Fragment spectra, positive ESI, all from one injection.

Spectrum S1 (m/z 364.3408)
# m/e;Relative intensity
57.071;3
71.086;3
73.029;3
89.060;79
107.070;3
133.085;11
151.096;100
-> [M+NH4]+ of C20H42O4; a weak lead is 2-[2-(2-tetradecoxyethoxy)ethoxy]ethanol, CCCCCCCCCCCCCCOCCOCCOCCO or something close to it. Likely class: Organooxygen compounds. Confidence 0.59. RT 6.0 min.
Peaks:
  151.096 = C6H15O4+
Candidates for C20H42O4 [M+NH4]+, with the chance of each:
  2-[2-(2-tetradecoxyethoxy)ethoxy]ethanol, CCCCCCCCCCCCCCOCCOCCOCCO (0.59)
  not listed (0.41)

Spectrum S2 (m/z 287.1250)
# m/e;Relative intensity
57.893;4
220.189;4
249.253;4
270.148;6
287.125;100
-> Tentative composition C15H20NaO4+. RT 2.1 min.

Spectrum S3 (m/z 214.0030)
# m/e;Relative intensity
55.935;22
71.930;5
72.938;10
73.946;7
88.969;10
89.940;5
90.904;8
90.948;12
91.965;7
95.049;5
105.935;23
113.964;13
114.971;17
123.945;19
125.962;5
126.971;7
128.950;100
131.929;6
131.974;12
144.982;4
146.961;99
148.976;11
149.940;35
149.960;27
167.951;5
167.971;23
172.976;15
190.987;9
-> Likely inorganic or metal-containing ion. Confidence 0.80. RT 8.5 min.

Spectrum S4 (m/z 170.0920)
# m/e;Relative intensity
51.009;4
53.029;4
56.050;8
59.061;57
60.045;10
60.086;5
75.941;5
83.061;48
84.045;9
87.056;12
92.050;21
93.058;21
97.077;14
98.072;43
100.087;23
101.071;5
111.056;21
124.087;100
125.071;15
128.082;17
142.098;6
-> Mass differences fit C2H2O to 128.082, CH3NO to 125.071, CH2O2 to 124.087. Fragments with one fitting formula: 128.082 C5H10N3O+, 125.071 C6H9N2O+, 124.087 C6H10N3+, 111.056 C5H7N2O+, 101.071 C4H9N2O+, 97.077 C5H9N2+, 92.050 C6H6N+, 87.056 C3H7N2O+, 84.045 C4H6NO+, 83.061 C4H7N2+, 56.050 C3H6N+. RT 8.2 min.

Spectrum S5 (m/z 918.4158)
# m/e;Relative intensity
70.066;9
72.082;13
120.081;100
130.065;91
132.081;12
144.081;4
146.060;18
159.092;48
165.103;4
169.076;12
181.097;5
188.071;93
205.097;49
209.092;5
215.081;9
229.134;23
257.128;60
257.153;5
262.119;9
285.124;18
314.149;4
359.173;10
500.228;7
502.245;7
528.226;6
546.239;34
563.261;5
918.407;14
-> Ion C48H56N9O10+, likely [M+H]+ of C48H55N9O10; structure open. Confidence 0.75. RT 2.6 min.
Peaks:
  918.407 = precursor
  314.149 = C13H16N9O+
  285.124 = C16H17N2O3+
  262.119 = C13H16N3O3+
  257.153 = C17H21O2+
  257.128 = C15H17N2O2+
  229.134 = C14H17N2O+
  215.081 = C12H11N2O2+
  209.092 = C10H13N2O3+
  205.097 = C11H13N2O2+
  188.071 = C11H10NO2+
  181.097 = C9H13N2O2+
  169.076 = C11H9N2+
  165.103 = C9H13N2O+
  159.092 = C10H11N2+
  146.060 = C9H8NO+
  132.081 = C9H10N+
  130.065 = C9H8N+
  120.081 = C8H10N+
  72.082 = C4H10N+
  70.066 = C4H8N+

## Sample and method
Instrument: Orbitrap
Run type: pooled QC
Tags: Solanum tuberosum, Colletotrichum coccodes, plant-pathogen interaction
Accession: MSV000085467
